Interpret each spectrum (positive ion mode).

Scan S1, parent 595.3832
409.2821=27 <C21H37N4O4+ (C8H14N2O3 lost)>,
381.2877=17,
310.2128=70 <C16H28N3O3+>,
286.1762=3,
213.1597=3,
197.1286=100 <C10H17N2O2+>,
187.1081=33 <C8H15N2O3+>,
185.1650=7 <C10H21N2O+>,
169.1337=65 <C9H17N2O+>,
86.0966=7 <C5H12N+>,
72.0812=6 <C4H10N+>,
70.0655=53 <C4H8N+>
Which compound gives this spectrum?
C29H51N6O7+; most likely C29H50N6O7 as [M+H]+. No structure assigned. Class: Polypeptides. RT = 269 s.
Chance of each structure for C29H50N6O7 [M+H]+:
- CC(C)CC(NC(=O)C(NC(=O)C1CCCN1)C(C)C)C(=O)NC(C(=O)N1CCCC1C(=O)NC(C)C(=O)O)C(C)C (in silico) (5%)
- CCC(C)C(NC(=O)C(NC(=O)C1CCCN1)C(C)C)C(=O)NC(C(=O)NC(C)C(=O)N1CCCC1C(=O)O)C(C)C (in silico) (5%)
- not listed (90%)

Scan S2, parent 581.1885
291.0979=38 <C14H15N2O5+>,
273.0873=37 <C14H13N2O4+>,
255.0759=5 <C14H11N2O3+>,
245.0924=100 <C13H13N2O3+>,
229.0977=4 <C13H13N2O2+>,
227.0818=42 <C13H11N2O2+>,
201.1025=12 <C12H13N2O+>,
200.0708=4,
188.0708=32 <C11H10NO2+>,
185.0714=11 <C11H9N2O+>,
184.0758=10 <C12H10NO+>,
170.0605=7 <C11H8NO+>,
159.0920=26 <C10H11N2+>,
130.0653=48 <C9H8N+>
What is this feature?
Best ion formula, uncertain: C28H29N4O10+. This ion alone may not settle the call. RT = 318 s

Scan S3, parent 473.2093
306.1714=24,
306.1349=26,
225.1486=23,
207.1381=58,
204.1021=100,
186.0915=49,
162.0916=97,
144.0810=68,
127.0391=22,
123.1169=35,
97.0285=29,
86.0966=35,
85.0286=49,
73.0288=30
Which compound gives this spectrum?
Fragments with one fitting formula: 144.0810 C10H10N+, 127.0391 C6H7O3+, 123.1169 C9H15+, 97.0285 C5H5O2+, 86.0966 C5H12N+, 85.0286 C4H5O2+, 73.0288 C3H5O2+. RT = 297 s

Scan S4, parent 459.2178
459.2165=9 <precursor>,
441.2052=19 <C21H33N2O6S+ (H2O lost)>,
320.1859=100 <C18H26NO4+ (C3H9NO3S lost)>,
302.1761=15 <C18H24NO3+ (C3H11NO4S lost)>,
274.1805=73 <C17H24NO2+ (C4H11NO5S lost)>,
189.0916=36 <C12H13O2+>,
186.0585=10 <C8H12NO2S+>,
163.1118=17 <C11H15O+>,
161.0966=31 <C11H13O+>,
147.0807=40 <C10H11O+>,
143.0857=12 <C11H11+>,
132.1022=45 <C6H14NO2+>,
86.0966=95 <C5H12N+>,
70.0656=16 <C4H8N+>
What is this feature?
Best ion formula, uncertain: C21H35N2O7S+. RT = 291 s

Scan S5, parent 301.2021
301.2008=9 <precursor>,
283.1915=10 <C16H27O4+ (H2O lost)>,
265.1799=14 <C16H25O3+ (2 H2O lost)>,
247.1689=11 <C16H23O2+ (3 H2O lost)>,
201.1644=8 <C15H21+ (CH8O5 lost)>,
145.1014=8 <C11H13+ (C5H16O5 lost)>,
131.0857=9 <C10H11+ (C6H18O5 lost)>,
125.0963=100 <C8H13O+ (C8H16O4 lost)>,
121.1013=7 <C9H13+ (C7H16O5 lost)>,
107.0857=20 <C8H11+ (C8H18O5 lost)>,
97.0648=6 <C6H9O+>,
81.0702=9 <C6H9+>,
79.0545=10 <C6H7+>,
69.0704=13 <C5H9+>
What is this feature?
C16H29O5+; most likely C16H28O5 as [M+H]+. No structure assigned. RT = 321 s

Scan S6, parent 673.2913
273.0613=6 <C11H13O8+>,
231.0506=28 <C9H11O7+>,
213.0399=7 <C9H9O6+>,
159.0301=6,
145.0496=16 <C6H9O4+>,
127.0392=100 <C6H7O3+>,
109.0285=42 <C6H5O2+>,
105.0184=75 <C3H5O4+>,
99.0446=12 <C5H7O2+>,
97.0286=19 <C5H5O2+>,
87.0079=22 <C3H3O3+>,
85.0286=59 <C4H5O2+>,
81.0337=17 <C5H5O+>,
69.0340=17 <C4H5O+>
Annotation?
C28H49O18+; most likely C28H48O18 as [M+H]+. No structure assigned. RT = 315 s

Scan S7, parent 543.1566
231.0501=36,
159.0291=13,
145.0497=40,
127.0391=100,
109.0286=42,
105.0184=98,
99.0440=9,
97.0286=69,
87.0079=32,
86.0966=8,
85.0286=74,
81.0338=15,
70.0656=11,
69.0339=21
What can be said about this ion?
Fragments with one fitting formula: 159.0291 C6H7O5+, 145.0497 C6H9O4+, 127.0391 C6H7O3+, 109.0286 C6H5O2+, 105.0184 C3H5O4+, 99.0440 C5H7O2+, 97.0286 C5H5O2+, 87.0079 C3H3O3+, 86.0966 C5H12N+, 85.0286 C4H5O2+, 81.0338 C5H5O+, 70.0656 C4H8N+, 69.0339 C4H5O+. RT = 290 s

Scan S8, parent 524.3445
409.2799=20 <C21H37N4O4+ (C5H9NO2 lost)>,
381.2868=9 <C20H37N4O3+ (C6H9NO3 lost)>,
362.1175=12,
310.2127=53 <C16H28N3O3+>,
258.1706=10 <C13H24NO4+>,
213.1242=9 <C10H17N2O3+>,
197.1285=100 <C10H17N2O2+>,
185.1645=10 <C10H21N2O+>,
169.1337=67 <C9H17N2O+>,
134.0810=8 <C5H12NO3+>,
116.0707=18 <C5H10NO2+>,
86.0966=19 <C5H12N+>,
72.0811=6 <C4H10N+>,
70.0655=45 <C4H8N+>
What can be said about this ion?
Tentatively CC(C)CC(NC(=O)C(N)C(C)C)C(=O)N1CCCC1C(=O)NC(C(=O)N1CCCC1C(=O)O)C(C)C or a related isomer (C26H45N5O6, [M+H]+). Class: Polypeptides. RT = 277 s.
Chance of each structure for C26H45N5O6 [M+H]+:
- CC(C)CC(NC(=O)C(N)C(C)C)C(=O)N1CCCC1C(=O)NC(C(=O)N1CCCC1C(=O)O)C(C)C (58%)
- CCC(C)C(NC(=O)C(N)C(C)C)C(=O)N1CCCC1C(=O)NC(C(=O)N1CCCC1C(=O)O)C(C)C (in silico) (3%)
- not listed (39%)

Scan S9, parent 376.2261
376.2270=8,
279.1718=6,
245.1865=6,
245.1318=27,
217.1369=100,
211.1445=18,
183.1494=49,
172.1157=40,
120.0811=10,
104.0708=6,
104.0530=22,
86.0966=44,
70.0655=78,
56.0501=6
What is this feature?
Fragments with one fitting formula: 120.0811 C8H10N+, 104.0708 C4H10NO2+, 86.0966 C5H12N+, 70.0655 C4H8N+, 56.0501 C3H6N+. Candidate ion formulas, none certain: C17H34N3O4S+ 0.20. RT = 274 s

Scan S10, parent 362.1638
362.1636=100 <precursor>,
344.1528=72 <C16H26NO5S+ (H2O lost)>,
326.1423=42 <C16H24NO4S+ (2 H2O lost)>,
316.1595=13,
308.1312=16 <C16H22NO3S+ (3 H2O lost)>,
298.1479=18 <C15H24NO3S+ (CH2O2 + H2O lost)>,
280.1374=14 <C15H22NO2S+ (CH6O4 lost)>,
188.0376=81 <C7H10NO3S+ (C9H18O3 lost)>,
173.1176=12 <C9H17O3+ (C7H11NO3S lost)>,
172.0428=50 <C7H10NO2S+ (C9H18O4 lost)>,
132.0114=58 <C4H6NO2S+>,
109.1016=12 <C8H13+>,
86.0967=15 <C5H12N+>,
68.0499=19 <C4H6N+>
Best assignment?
C16H28NO6S+; most likely C16H27NO6S as [M+H]+. No structure assigned. RT = 289 s

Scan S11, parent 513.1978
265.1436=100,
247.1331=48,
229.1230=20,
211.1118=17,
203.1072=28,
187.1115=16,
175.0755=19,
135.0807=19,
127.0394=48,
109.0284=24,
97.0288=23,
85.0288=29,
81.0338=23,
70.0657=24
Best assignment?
Fragments with one fitting formula: 135.0807 C9H11O+, 127.0394 C6H7O3+, 109.0284 C6H5O2+, 97.0288 C5H5O2+, 85.0288 C4H5O2+, 81.0338 C5H5O+, 70.0657 C4H8N+. RT = 269 s

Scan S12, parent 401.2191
401.2179=10 <precursor>,
304.1643=9,
231.1708=9 <C11H23N2O3+ (C10H6N2O lost)>,
205.0976=16 <C11H13N2O2+ (C10H16N2O2 lost)>,
197.1287=40 <C10H17N2O2+>,
188.0704=15 <C11H10NO2+>,
171.1132=4 <C8H15N2O2+>,
169.1337=100 <C9H17N2O+>,
159.0916=5 <C10H11N2+>,
143.1181=8 <C7H15N2O+>,
129.1025=3,
86.0966=52 <C5H12N+>,
72.0812=11 <C4H10N+>,
70.0655=91 <C4H8N+>
Identity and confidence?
Tentatively CC(C)C(NC(=O)C1CCCN1)C(=O)NC(Cc1c[nH]c2ccccc12)C(=O)O or a related isomer (C21H28N4O4, [M+H]+). Class: Carboxylic acids and derivatives. RT = 266 s.
Chance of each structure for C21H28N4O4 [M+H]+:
- CC(C)C(NC(=O)C1CCCN1)C(=O)NC(Cc1c[nH]c2ccccc12)C(=O)O (65%)
- not listed (35%)

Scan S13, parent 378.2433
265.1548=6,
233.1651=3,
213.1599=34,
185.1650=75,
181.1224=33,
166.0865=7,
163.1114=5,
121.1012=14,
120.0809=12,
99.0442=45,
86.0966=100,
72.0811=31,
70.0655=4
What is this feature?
Fragments with one fitting formula: 121.1012 C9H13+, 120.0809 C8H10N+, 99.0442 C5H7O2+, 86.0966 C5H12N+, 72.0811 C4H10N+. RT = 283 s

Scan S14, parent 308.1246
291.0988=31 <C14H15N2O5+ (NH3 lost)>,
273.0873=35 <C14H13N2O4+ (H2O + NH3 lost)>,
245.0924=100 <C13H13N2O3+ (CH5NO2 lost)>,
227.0819=58 <C13H11N2O2+ (CH7NO3 lost)>,
201.1026=14 <C12H13N2O+ (C2H5NO4 lost)>,
188.0705=40 <C11H10NO2+ (C3H8N2O3 lost)>,
185.0710=21 <C11H9N2O+ (C3H9NO4 lost)>,
184.0760=12 <C12H10NO+ (C2H8N2O4 lost)>,
176.0900=18,
159.0918=40 <C10H11N2+ (C4H7NO5 lost)>,
159.0640=27,
152.0568=67,
130.0653=69 <C9H8N+ (C5H10N2O5 lost)>,
91.8884=11
Annotation?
[M+NH4]+ of C14H14N2O5; best candidate, uncertain: Malonyltryptophan, O=C(O)CC(=O)NC(Cc1c[nH]c2ccccc12)C(=O)O. RT = 319 s.
Chance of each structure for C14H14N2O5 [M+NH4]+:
- Malonyltryptophan, O=C(O)CC(=O)NC(Cc1c[nH]c2ccccc12)C(=O)O (55%)
- not listed (45%)

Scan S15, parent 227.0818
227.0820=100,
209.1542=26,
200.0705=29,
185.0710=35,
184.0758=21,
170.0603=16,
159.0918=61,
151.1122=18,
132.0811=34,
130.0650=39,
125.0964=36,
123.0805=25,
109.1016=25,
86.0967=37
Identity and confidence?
Precursor loses HCN to 200.0705, C2H2O to 185.0710, HNCO to 184.0758. Fragments with one fitting formula: 151.1122 C10H15O+, 132.0811 C9H10N+, 130.0650 C9H8N+, 125.0964 C8H13O+, 123.0805 C8H11O+, 109.1016 C8H13+. RT = 320 s

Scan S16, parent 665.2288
249.0605=10 <C9H13O8+>,
231.0505=30 <C9H11O7+>,
145.0500=29 <C6H9O4+>,
127.0392=100 <C6H7O3+>,
109.0288=30 <C6H5O2+>,
105.0184=89 <C3H5O4+>,
99.0444=12 <C5H7O2+>,
97.0287=46 <C5H5O2+>,
91.8873=8,
87.0080=25 <C3H3O3+>,
85.0287=67 <C4H5O2+>,
81.0338=12 <C5H5O+>,
70.0656=8,
69.0340=18 <C4H5O+>
What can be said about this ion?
C28H41O18+; most likely C28H40O18 as [M+H]+. No structure assigned. RT = 291 s

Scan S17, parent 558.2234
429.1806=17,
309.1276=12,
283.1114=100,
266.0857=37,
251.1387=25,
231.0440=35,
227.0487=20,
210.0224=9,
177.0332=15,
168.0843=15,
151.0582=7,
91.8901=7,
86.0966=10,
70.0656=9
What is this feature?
Precursor loses C5H7NO3 to 429.1806. Fragments with one fitting formula: 86.0966 C5H12N+, 70.0656 C4H8N+. RT = 310 s

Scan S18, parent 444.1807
298.1110=100 <C14H20NO4S+ (C5H10N2O3 lost)>,
280.1007=6 <C14H18NO3S+ (C5H12N2O4 lost)>,
266.1389=14 <C14H20NO4+ (C5H10N2O3S lost)>,
252.1054=8 <C13H18NO2S+ (C6H12N2O5 lost)>,
242.0484=58 <C10H12NO4S+>,
224.0381=8 <C10H10NO3S+>,
196.0426=7 <C9H10NO2S+>,
177.0331=5,
167.0766=6,
151.0576=5 <C9H11S+>,
112.0215=5 <C5H6NS+>
What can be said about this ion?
Best ion formula, uncertain: C19H30N3O7S+. RT = 314 s

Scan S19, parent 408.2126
277.1558=9 <C15H21N2O3+ (C5H9NO3 lost)>,
249.1597=30 <C14H21N2O2+ (C6H9NO4 lost)>,
243.1342=25 <C11H19N2O4+ (C9H11NO2 lost)>,
225.1240=10 <C11H17N2O3+ (C9H13NO3 lost)>,
215.1393=76 <C10H19N2O3+ (C10H11NO3 lost)>,
197.1286=37 <C10H17N2O2+>,
166.0865=83 <C9H12NO2+>,
136.0758=45 <C8H10NO+>,
129.0661=9 <C5H9N2O2+>,
120.0809=69 <C8H10N+>,
102.0548=12 <C4H8NO2+>,
86.0966=100 <C5H12N+>,
84.0445=16 <C4H6NO+>,
70.0655=19 <C4H8N+>
Annotation?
Tentatively Glu-Ile-Phe, CCC(C)C(NC(=O)C(N)CCC(=O)O)C(=O)NC(Cc1ccccc1)C(=O)O or a related isomer (C20H29N3O6, [M+H]+). Class: Polypeptides. RT = 277 s.
Chance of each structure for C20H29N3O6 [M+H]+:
- Glu-Leu-Phe, CC(C)CC(NC(=O)C(N)CCC(=O)O)C(=O)NC(Cc1ccccc1)C(=O)O (30%)
- Glu-Ile-Phe, CCC(C)C(NC(=O)C(N)CCC(=O)O)C(=O)NC(Cc1ccccc1)C(=O)O (28%)
- not listed (42%)

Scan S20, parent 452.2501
290.1964=100 <C14H28NO5+ (C6H10O5 lost)>,
272.1861=15 <C14H26NO4+ (C6H12O6 lost)>,
226.1805=8 <C13H24NO2+>,
134.0813=79,
121.1015=3,
117.0553=3,
116.0711=5,
88.0762=4,
86.0969=5,
71.0495=8 <C4H7O+>,
70.0656=16
Identity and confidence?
Best ion formula, uncertain: C20H38NO10+. The call may need more than this one scan. RT = 271 s

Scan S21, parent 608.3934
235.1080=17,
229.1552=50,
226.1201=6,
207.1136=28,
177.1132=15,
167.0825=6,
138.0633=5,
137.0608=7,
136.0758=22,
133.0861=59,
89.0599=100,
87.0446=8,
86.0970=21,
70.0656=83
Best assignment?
Fragments with one fitting formula: 136.0758 C8H10NO+, 133.0861 C6H13O3+, 89.0599 C4H9O2+, 87.0446 C4H7O2+, 86.0970 C5H12N+, 70.0656 C4H8N+. RT = 320 s

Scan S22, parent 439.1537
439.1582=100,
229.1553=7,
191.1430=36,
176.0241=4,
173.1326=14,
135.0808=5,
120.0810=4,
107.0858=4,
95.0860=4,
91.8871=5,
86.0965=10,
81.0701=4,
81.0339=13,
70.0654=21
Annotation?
Fragments with one fitting formula: 173.1326 C13H17+, 135.0808 C9H11O+, 120.0810 C8H10N+, 107.0858 C8H11+, 95.0860 C7H11+, 86.0965 C5H12N+, 81.0701 C6H9+, 81.0339 C5H5O+, 70.0654 C4H8N+. Candidate ion formulas, none certain: C20H27N2O7S+ 0.44; C22H24N4O4P+ 0.09. RT = 270 s

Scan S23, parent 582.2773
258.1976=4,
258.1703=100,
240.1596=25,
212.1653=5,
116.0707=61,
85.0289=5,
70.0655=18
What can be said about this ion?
Precursor loses C12H20O10 to 258.1703. Candidate ion formulas, none certain: C25H44NO14+ 0.67. Assuming C25H44NO14+: fragments: 258.1703 C13H24NO4+, 240.1596 C13H22NO3+, 212.1653 C12H22NO2+, 85.0289 C4H5O2+. RT = 289 s

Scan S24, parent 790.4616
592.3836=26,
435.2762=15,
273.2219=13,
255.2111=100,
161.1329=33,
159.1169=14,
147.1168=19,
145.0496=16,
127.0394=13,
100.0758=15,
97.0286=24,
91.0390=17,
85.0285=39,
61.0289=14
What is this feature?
Fragments with one fitting formula: 161.1329 C12H17+, 159.1169 C12H15+, 147.1168 C11H15+, 127.0394 C6H7O3+, 100.0758 C5H10NO+, 97.0286 C5H5O2+, 91.0390 C3H7O3+, 85.0285 C4H5O2+, 61.0289 C2H5O2+. RT = 317 s

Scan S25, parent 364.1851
346.1655=13,
267.1320=7 <C11H20N2NaO4+ (C5H7NO lost)>,
225.1491=15 <C13H21O3+ (C3H6N3NaO2 lost)>,
207.1388=9 <C13H19O2+ (C3H8N3NaO3 lost)>,
167.1070=44 <C10H15O2+ (C6H12N3NaO3 lost)>,
149.0963=15 <C10H13O+>,
139.1117=13 <C9H15O+>,
136.0620=100,
123.1169=17 <C9H15+>,
121.1013=70 <C9H13+>,
97.0650=15 <C6H9O+>,
95.0856=9 <C7H11+>,
93.0701=13 <C7H9+>,
81.0702=12 <C6H9+>
Best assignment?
Best ion formula, uncertain: C16H27N3NaO5+. This ion alone may not settle the call. RT = 292 s

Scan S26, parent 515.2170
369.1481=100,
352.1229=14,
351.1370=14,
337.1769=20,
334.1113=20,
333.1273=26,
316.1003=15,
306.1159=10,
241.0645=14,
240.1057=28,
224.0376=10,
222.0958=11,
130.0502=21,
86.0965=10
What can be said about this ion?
Fragments with one fitting formula: 130.0502 C5H8NO3+, 86.0965 C5H12N+. Candidate ion formulas, none certain: C22H35N4O8S+ 0.08. RT = 280 s

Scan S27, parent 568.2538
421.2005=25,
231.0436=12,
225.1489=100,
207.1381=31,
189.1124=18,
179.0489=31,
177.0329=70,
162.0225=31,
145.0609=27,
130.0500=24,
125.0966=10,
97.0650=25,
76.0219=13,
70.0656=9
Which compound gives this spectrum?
Fragments with one fitting formula: 145.0609 C5H9N2O3+, 130.0500 C5H8NO3+, 125.0966 C8H13O+, 97.0650 C6H9O+, 70.0656 C4H8N+. Candidate ion formulas, none certain: C23H42N3O11S+ 0.08. RT = 259 s

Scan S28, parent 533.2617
209.1539=9 <C13H21O2+>,
191.1432=64 <C13H19O+>,
173.1329=6 <C13H17+>,
163.1481=4 <C12H19+>,
149.1327=9 <C11H17+>,
137.0963=50 <C9H13O+>,
135.0805=6 <C9H11O+>,
133.1013=100 <C10H13+>,
121.1014=3,
107.0857=8 <C8H11+>
Which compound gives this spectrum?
Tentatively CC1=CC(=O)CC(C)(C)C1C=CC(C)OC1OC(CO)C(O)C(O)C1OC1OC(CO)C(O)C(O)C1O or a related isomer (C25H40O12, [M+H]+). Class: Fatty Acyls. RT = 318 s.
Chance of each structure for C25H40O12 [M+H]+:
- CC1=CC(=O)CC(C)(C)C1C=CC(C)OC1OC(CO)C(O)C(O)C1OC1OC(CO)C(O)C(O)C1O (12%)
- CC1=CC(=O)CC(C)(C)C1C=CC(C)OC1OC(COC2OC(CO)C(O)C(O)C2O)C(O)C(O)C1O (11%)
- not listed (77%)

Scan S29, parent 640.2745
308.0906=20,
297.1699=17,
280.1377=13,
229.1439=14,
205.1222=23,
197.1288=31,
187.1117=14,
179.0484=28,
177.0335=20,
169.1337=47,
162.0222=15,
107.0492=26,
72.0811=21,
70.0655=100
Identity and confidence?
Fragments with one fitting formula: 169.1337 C9H17N2O+, 107.0492 C7H7O+, 72.0811 C4H10N+, 70.0655 C4H8N+. RT = 282 s

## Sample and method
MS platform: Q Exactive
Material: Tomato
Method: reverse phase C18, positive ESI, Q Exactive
Extract: methanol-water 1:1
Project: Burger ingredients common human diet
Tags: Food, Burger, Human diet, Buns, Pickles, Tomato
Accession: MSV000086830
